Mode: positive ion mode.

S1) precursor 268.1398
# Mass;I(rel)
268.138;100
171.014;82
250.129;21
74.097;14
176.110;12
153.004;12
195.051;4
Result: Precursor loses H2O to 250.129. Low-mass fragments fit 74.097 C4H12N+. No confident formula. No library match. tR 60 s.

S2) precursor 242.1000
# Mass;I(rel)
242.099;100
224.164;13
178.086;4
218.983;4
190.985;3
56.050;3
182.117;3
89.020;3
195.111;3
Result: Ion formula C9H17NNaO5+; adduct and structure open. Another ion of the same compound would help confirm this. tR 71 s.

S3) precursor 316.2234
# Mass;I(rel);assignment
100.112;100;C6H14N+
316.222;60;precursor
182.080;24;
209.165;23;C12H21N2O+
200.091;15;
227.175;14;
74.097;13;C4H12N+
110.060;10;C6H8NO+
221.036;9;
298.213;8;C15H28N3O3+ loss of H2O
83.085;5;C6H11+
135.045;5;C8H7O2+
117.139;5;C6H17N2+
314.345;5;
55.055;4;C4H7+
179.861;4;
112.029;4;
70.888;4;
139.086;4;
166.981;3;
Result: Ion C15H30N3O4+, likely [M+H]+ of C15H29N3O4; structure open. This scan alone may not settle the call. tR 68 s.

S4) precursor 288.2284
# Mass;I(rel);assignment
112.112;100;C7H14N+
256.202;33;C13H26N3O2+ loss of CH4O
100.113;20;C6H14N+
239.175;12;C13H23N2O2+ loss of CH7NO
58.066;8;C3H8N+
128.071;6;C6H10NO2+
98.097;4;C6H12N+
221.164;3;
Result: Tentative composition C14H30N3O3+. tR 69 s.

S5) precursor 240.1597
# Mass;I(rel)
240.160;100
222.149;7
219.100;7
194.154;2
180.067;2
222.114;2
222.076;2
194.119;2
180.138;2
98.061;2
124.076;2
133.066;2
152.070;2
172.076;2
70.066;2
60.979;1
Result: Ion formula C13H22NO3+; adduct and structure open. tR 61 s.

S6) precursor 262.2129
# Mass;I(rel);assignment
74.097;100;C4H12N+
128.071;62;C6H10NO2+
192.102;13;
57.071;9;C4H9+
244.134;9;
111.045;8;C6H7O2+
216.139;8;
216.103;8;
100.076;6;C5H10NO+
157.098;6;
202.123;5;
164.921;5;
146.097;5;
188.107;5;
138.055;4;C7H8NO2+
83.049;4;C5H7O+
251.859;4;
86.061;4;
110.060;4;
217.134;3;
126.055;3;
244.095;3;
129.074;3;
218.118;3;
Result: Tentative composition C12H28N3O3+. Another ion of the same compound would help confirm this. tR 61 s.

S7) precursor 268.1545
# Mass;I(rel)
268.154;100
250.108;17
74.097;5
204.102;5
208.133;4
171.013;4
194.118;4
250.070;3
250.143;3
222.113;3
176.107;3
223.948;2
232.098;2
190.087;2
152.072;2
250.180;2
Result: Tentative composition C14H22NO4+. tR 71 s.

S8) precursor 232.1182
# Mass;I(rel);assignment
98.061;100;C5H8NO+
140.071;80;C7H10NO2+ loss of C3H8O3
208.955;38;
126.055;19;C6H8NO2+
174.127;15;
84.045;11;C4H6NO+
182.081;11;C9H12NO3+ loss of CH6O2
138.056;11;C7H8NO2+ loss of C3H10O3
85.029;9;C4H5O2+
152.071;7;C8H10NO2+ loss of C2H8O3
111.045;7;C6H7O2+
128.071;7;C6H10NO2+
154.086;7;C8H12NO2+ loss of C2H6O3
110.060;6;C6H8NO+
112.076;5;C6H10NO+
75.044;5;C3H7O2+
97.065;4;C6H9O+
102.055;4;C4H8NO2+
69.050;4;
126.092;4;
95.050;4;
167.984;4;
Result: Tentative composition C10H18NO5+. tR 70 s.

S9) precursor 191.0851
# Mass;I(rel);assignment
71.061;100;C3H7N2+
191.085;81;precursor
105.049;42;C3H9N2S+ loss of C4H6O2
87.045;31;C4H7O2+
88.022;17;C3H6NS+
167.977;16;
139.983;12;
116.967;6;
145.065;4;
163.075;4;
80.946;3;
149.060;3;
Result: Ion C7H15N2O2S+, likely [M+H]+ of C7H14N2O2S; structure open. tR 64 s.

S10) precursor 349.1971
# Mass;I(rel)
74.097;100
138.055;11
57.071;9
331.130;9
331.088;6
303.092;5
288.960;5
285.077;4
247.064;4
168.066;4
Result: Low-mass fragments fit 138.055 C7H8NO2+, 74.097 C4H12N+. Formula candidates: C15H29N2O7+ (score 0.35, explains 47%). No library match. tR 74 s.

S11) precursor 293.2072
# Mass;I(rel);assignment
74.097;100;C4H12N+
275.103;46;
275.142;25;
247.106;22;
149.023;17;
159.081;15;C11H11O+
138.055;14;C7H8NO2+
131.086;12;C10H11+
249.123;12;
173.059;12;
111.045;10;C6H7O2+
231.114;10;
177.055;10;
204.065;9;
57.070;9;C4H9+
148.076;9;C9H10NO+
290.223;9;
205.097;9;
248.095;9;
105.070;8;C8H9+
Result: Tentative composition C13H29N2O5+. Another ion of the same compound would help confirm this. tR 76 s.

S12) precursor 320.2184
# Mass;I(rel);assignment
74.097;100;C4H12N+
126.055;45;C6H8NO2+
215.103;16;
156.065;13;C7H10NO3+
57.071;7;C4H9+
58.066;7;C3H8N+
84.045;7;C4H6NO+
113.061;5;C6H9O2+
302.113;4;
149.060;4;C9H9O2+
217.102;4;
60.045;4;
303.323;4;
312.063;3;
273.291;3;
138.055;3;
Result: Tentative composition C14H30N3O5+. Another ion of the same compound would help confirm this. tR 58 s.

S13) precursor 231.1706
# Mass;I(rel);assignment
100.113;100;C6H14N+
231.171;66;precursor
100.040;40;C4H6NO2+
199.144;40;C10H19N2O2+ loss of CH4O
115.039;36;C5H7O3+
83.086;23;C6H11+
182.118;22;C10H16NO2+ loss of CH7NO
181.134;8;C10H17N2O+ loss of CH6O2
55.055;8;C4H7+
117.139;7;C6H17N2+
213.160;6;C11H21N2O2+ loss of H2O
214.144;5;C11H20NO3+ loss of NH3
87.045;4;
Result: Tentatively methyl 4-(6-aminohexylamino)-4-oxobutanoate, COC(=O)CCC(=O)NCCCCCCN (C11H22N2O3, [M+H]+). Class: Fatty Acyls. tR 62 s.
Chance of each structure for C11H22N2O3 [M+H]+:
  methyl 4-(6-aminohexylamino)-4-oxobutanoate, COC(=O)CCC(=O)NCCCCCCN: 57%
  5-(6-aminohexylamino)-5-oxopentanoic acid, NCCCCCCNC(=O)CCCC(=O)O: 6%
  other: 37%

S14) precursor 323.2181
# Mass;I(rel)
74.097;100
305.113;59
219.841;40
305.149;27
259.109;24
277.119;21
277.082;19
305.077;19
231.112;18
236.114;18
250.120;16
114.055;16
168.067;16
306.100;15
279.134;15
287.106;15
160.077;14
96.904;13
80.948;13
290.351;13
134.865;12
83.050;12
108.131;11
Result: Low-mass fragments fit 114.055 C5H8NO2+, 74.097 C4H12N+. No confident formula. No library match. tR 61 s.

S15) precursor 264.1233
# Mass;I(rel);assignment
264.124;100;precursor
144.066;26;C6H10NO3+
196.097;9;C10H14NO3+ loss of C4H4O
246.114;6;C14H16NO3+ loss of H2O
218.118;5;C13H16NO2+ loss of CH2O2
219.989;5;
126.055;5;C6H8NO2+
218.081;5;C12H12NO3+ loss of C2H6O
222.113;4;C12H16NO3+ loss of C2H2O
98.060;4;C5H8NO+
128.071;3;C6H10NO2+
212.936;3;
236.092;3;C12H14NO4+ loss of C2H4
84.045;3;C4H6NO+
104.071;3;C4H10NO2+
190.071;3;
178.086;2;C10H12NO2+ loss of C4H6O2
181.147;2;
140.071;2;C7H10NO2+
146.096;2;C10H12N+
202.123;2;C13H16NO+ loss of CH2O3
219.967;2;
247.111;2;
174.091;2;C11H12NO+ loss of C3H6O3
154.050;2;C7H8NO3+
246.151;2;
246.081;2;
57.038;2;
Result: Ion C14H18NO4+, likely [M+H]+ of C14H17NO4; structure open. tR 69 s.

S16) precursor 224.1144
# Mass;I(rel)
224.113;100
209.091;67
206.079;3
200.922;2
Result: No confident formula. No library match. tR 63 s.

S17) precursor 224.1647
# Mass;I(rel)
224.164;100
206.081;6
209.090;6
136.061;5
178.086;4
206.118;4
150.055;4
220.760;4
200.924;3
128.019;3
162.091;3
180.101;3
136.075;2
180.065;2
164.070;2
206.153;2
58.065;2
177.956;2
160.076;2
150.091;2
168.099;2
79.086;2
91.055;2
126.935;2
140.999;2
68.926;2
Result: Tentative composition C13H22NO2+. tR 75 s.

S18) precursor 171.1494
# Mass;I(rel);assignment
89.071;100;C3H9N2O+ loss of C6H10
72.045;90;C3H6NO+ loss of C6H13N
171.149;90;precursor
83.086;23;C6H11+ loss of C3H8N2O
55.055;10;C4H7+
112.048;7;
129.074;6;
148.977;6;
111.044;5;
140.071;4;
83.050;4;C5H7O+ loss of C4H12N2
130.967;4;
Result: Ion C9H19N2O+, likely [M+H]+ of C9H18N2O; structure open. tR 70 s.
Chance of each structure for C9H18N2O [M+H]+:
  3-Cyclohexyl-1,1-dimethylurea, CN(C)C(=O)NC1CCCCC1: 14%
  other: 86%

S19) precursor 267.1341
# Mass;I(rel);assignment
267.135;100;precursor
249.123;22;C13H17N2O3+ loss of H2O
249.088;8;
179.082;8;C9H11N2O2+ loss of C4H8O2
208.097;6;C11H14NO3+ loss of C2H5NO
231.113;6;C13H15N2O2+ loss of 2 H2O
203.118;5;C12H15N2O+ loss of CH2O2 + H2O
205.133;5;
221.129;4;C12H17N2O2+ loss of CH2O2
110.061;4;C6H8NO+
221.092;4;C11H13N2O3+ loss of C2H6O
119.085;4;C9H11+
96.044;4;C5H6NO+
204.067;4;C11H10NO3+ loss of C2H9NO
249.153;4;
133.065;4;C9H9O+
205.099;4;
154.050;3;C7H8NO3+
105.071;3;C8H9+
185.835;3;
Result: Ion C13H19N2O4+, likely [M+H]+ of C13H18N2O4; structure open. tR 67 s.
Chance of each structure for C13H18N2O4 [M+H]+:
  COc1cc(OC)nc(C2CCCCC2C(=O)O)n1: 17%
  other: 83%

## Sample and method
Source given for the study: environmental samples
Instrument: Q Exactive HF
Preparation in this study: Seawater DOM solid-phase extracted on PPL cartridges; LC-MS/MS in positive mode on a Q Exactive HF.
Extract: PPL solid-phase extraction
Setting: incubation experiment E2
Material: seawater dissolved organic matter
Method: LC-MS/MS positive mode, Q Exactive HF
Data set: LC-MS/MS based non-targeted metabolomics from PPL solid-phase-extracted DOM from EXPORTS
Keywords: DOM, LC-MS/MS
MassIVE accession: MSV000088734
